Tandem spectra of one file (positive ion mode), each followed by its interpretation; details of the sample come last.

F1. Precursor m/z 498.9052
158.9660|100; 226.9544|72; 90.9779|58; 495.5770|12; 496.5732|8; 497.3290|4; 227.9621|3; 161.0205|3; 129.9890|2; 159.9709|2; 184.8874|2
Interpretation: Probably not a sample metabolite as such: salt cluster ion, C7H3O10F6Na6+. Estimated probability 0.96. Retention time: 11.4 min.

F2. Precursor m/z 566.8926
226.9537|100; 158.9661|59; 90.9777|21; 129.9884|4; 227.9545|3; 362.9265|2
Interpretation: Reads as inorganic or metal-containing ion. Estimated probability 0.80. Retention time: 11.4 min.

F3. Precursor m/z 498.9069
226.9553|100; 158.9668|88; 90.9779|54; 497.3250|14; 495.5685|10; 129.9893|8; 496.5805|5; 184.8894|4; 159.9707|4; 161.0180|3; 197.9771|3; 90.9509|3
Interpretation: Probably not a sample metabolite as such: salt cluster ion, C7H3O10F6Na6+. Estimated probability 0.96. Retention time: 10.9 min.

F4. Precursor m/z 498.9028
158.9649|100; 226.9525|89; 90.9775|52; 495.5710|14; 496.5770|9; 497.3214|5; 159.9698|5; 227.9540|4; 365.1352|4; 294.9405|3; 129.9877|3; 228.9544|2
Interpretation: Probably not a sample metabolite as such: salt cluster ion, C7H3O10F6Na6+. Estimated probability 0.96. Retention time: 11.9 min.

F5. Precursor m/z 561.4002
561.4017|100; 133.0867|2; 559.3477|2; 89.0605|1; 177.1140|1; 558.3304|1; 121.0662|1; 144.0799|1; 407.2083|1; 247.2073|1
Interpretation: Tentatively Octaethylene glycol monododecyl ether, CCCCCCCCCCCCOCCOCCOCCOCCOCCOCCOCCOCCO or a related isomer (C28H58O9, [M+Na]+). A better scan would help confirm this. Estimated probability 0.60. Retention time: 7.0 min.
Chance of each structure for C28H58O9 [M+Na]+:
60% Octaethylene glycol monododecyl ether, CCCCCCCCCCCCOCCOCCOCCOCCOCCOCCOCCOCCO
40% none of these

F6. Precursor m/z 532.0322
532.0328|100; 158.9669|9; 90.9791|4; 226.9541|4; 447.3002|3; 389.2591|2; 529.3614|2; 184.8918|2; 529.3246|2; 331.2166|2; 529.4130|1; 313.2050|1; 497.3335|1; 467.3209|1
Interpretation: Reads as inorganic or metal-containing ion. Estimated probability 0.80. Retention time: 9.6 min.

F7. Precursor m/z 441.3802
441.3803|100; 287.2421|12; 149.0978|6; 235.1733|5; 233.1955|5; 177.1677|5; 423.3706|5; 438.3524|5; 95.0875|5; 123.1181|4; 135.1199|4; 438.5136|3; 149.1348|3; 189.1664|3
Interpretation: Losses from the precursor: H2O to 423.3706. Small ions: 123.1181 C9H15+, 95.0875 C7H11+. Formula: undetermined. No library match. Retention time: 8.9 min.

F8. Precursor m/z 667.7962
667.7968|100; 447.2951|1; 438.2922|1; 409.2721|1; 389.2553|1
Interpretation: Reads as inorganic or metal-containing ion. A better scan would help confirm this. Estimated probability 0.77. Retention time: 11.2 min.

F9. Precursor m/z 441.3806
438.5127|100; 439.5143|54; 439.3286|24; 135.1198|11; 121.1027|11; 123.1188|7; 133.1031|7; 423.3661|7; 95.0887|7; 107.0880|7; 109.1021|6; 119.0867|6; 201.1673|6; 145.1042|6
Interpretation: Small ions: 123.1188 C9H15+, 121.1027 C9H13+, 109.1021 C8H13+. Formula: undetermined. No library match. Retention time: 8.3 min.

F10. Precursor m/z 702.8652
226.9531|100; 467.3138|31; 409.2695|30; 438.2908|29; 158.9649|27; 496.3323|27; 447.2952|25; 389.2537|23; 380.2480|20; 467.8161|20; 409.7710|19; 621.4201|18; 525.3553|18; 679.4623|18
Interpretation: Probably not a sample metabolite as such: salt cluster ion, C7H14O21P2Na9+. A better scan would help confirm this. Estimated probability 0.73. Retention time: 12.0 min.

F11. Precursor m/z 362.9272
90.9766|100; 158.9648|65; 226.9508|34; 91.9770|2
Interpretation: Probably not a sample metabolite as such: salt cluster ion, C2H9O10SNa6+. Estimated probability 0.97. Retention time: 12.2 min.

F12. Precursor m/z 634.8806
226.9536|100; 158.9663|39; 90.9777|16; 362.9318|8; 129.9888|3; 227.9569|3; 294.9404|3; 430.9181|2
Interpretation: Reads as inorganic or metal-containing ion. Estimated probability 0.80. Retention time: 11.6 min.

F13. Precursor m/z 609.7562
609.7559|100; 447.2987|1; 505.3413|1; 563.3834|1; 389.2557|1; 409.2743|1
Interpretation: Reads as inorganic or metal-containing ion. A better scan would help confirm this. Estimated probability 0.55. Retention time: 10.5 min.

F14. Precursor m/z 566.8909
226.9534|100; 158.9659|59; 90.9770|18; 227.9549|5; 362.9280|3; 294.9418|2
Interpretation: Reads as inorganic or metal-containing ion. Estimated probability 0.80. Retention time: 11.9 min.

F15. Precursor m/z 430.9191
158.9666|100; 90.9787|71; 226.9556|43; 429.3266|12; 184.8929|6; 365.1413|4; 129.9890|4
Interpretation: Probably not a sample metabolite as such: salt cluster ion, C6H6O12Na7+. Estimated probability 0.84. Retention time: 10.4 min.

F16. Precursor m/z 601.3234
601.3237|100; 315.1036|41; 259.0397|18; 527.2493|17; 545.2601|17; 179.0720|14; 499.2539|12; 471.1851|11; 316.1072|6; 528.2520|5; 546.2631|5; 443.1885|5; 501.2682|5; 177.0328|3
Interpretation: Losses from the precursor: C4H8 to 545.2601. Tentative formulas, best first: C30H49O12+, score 0.25. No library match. Retention time: 8.2 min.

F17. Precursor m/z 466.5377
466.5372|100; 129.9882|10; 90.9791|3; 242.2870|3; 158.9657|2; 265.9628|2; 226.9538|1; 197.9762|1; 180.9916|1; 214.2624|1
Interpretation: Reads as inorganic or metal-containing ion. Estimated probability 0.80. Retention time: 11.8 min.

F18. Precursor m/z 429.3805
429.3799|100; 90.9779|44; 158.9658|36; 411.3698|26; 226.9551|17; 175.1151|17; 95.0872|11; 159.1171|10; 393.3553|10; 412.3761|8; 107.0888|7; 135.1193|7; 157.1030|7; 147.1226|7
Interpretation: Losses from the precursor: H2O to 411.3698. Small ions: 95.0872 C7H11+. Formula: undetermined. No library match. Retention time: 9.4 min.

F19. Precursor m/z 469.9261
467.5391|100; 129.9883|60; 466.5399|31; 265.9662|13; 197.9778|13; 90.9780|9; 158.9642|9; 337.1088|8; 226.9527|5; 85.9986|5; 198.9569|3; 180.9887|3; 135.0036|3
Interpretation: Reads as inorganic or metal-containing ion. Estimated probability 0.80. Retention time: 11.9 min.

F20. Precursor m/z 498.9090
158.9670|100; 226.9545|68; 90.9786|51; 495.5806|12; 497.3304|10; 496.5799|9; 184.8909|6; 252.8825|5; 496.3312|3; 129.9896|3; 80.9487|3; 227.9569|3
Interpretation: Reads as inorganic or metal-containing ion. Estimated probability 0.80. Retention time: 10.3 min.

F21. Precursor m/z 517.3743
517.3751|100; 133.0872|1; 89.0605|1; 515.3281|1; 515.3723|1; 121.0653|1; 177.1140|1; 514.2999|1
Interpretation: Tentatively Dodecylheptaglycol, CCCCCCCCCCCCOCCOCCOCCOCCOCCOCCOCCO or a related isomer (C26H54O8, [M+Na]+). Another ion of the same compound would help confirm this. Estimated probability 0.51. Retention time: 7.0 min.

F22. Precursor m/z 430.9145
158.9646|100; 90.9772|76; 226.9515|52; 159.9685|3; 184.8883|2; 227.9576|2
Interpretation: Reads as inorganic or metal-containing ion. Estimated probability 0.80. Retention time: 12.2 min.

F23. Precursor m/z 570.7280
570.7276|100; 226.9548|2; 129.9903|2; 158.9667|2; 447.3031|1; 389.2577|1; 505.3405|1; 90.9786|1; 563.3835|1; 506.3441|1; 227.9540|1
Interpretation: Reads as inorganic or metal-containing ion. A better scan would help confirm this. Estimated probability 0.75. Retention time: 10.0 min.

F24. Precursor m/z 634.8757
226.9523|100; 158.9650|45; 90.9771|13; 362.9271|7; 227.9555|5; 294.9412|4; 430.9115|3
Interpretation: Reads as inorganic or metal-containing ion. Estimated probability 0.80. Retention time: 12.2 min.

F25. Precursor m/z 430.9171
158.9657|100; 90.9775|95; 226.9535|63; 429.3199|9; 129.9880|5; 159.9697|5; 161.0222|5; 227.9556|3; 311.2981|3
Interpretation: Probably not a sample metabolite as such: salt cluster ion, C6H6O12Na7+. Estimated probability 0.84. Retention time: 11.5 min.

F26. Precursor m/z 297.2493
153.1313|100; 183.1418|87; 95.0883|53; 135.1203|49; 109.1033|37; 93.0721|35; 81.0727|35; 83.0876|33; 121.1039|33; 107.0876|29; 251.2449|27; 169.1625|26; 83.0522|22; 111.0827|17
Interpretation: Losses from the precursor: CH2O2 to 251.2449. Small ions: 83.0876 C6H11+. Formula: undetermined. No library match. Retention time: 7.0 min.

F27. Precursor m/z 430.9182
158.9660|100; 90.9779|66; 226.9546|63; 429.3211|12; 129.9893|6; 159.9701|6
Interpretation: Probably not a sample metabolite as such: salt cluster ion, C6H6O12Na7+. Estimated probability 0.84. Retention time: 11.0 min.

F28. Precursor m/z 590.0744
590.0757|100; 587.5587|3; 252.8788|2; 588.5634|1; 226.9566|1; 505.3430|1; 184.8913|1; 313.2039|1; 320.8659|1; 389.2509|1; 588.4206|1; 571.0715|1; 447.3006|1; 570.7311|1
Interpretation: Reads as inorganic or metal-containing ion. A better scan would help confirm this. Estimated probability 0.78. Retention time: 10.1 min.

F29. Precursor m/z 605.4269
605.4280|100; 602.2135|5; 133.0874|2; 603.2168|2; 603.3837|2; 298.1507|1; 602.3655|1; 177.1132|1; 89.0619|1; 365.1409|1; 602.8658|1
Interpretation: Tentative composition C30H62NaO10+. A better scan would help confirm this. Retention time: 7.0 min.

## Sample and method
Species: Homo sapiens
Instrument: impact
Method: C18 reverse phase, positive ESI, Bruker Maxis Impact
Clinical group: healthy
Material: feces
Extract: methanol-water (1:1)
Data set: SEED Grants - - Fecal
Keywords: GNPS, SEED Grants, Metabolomics, Fecal
Accession: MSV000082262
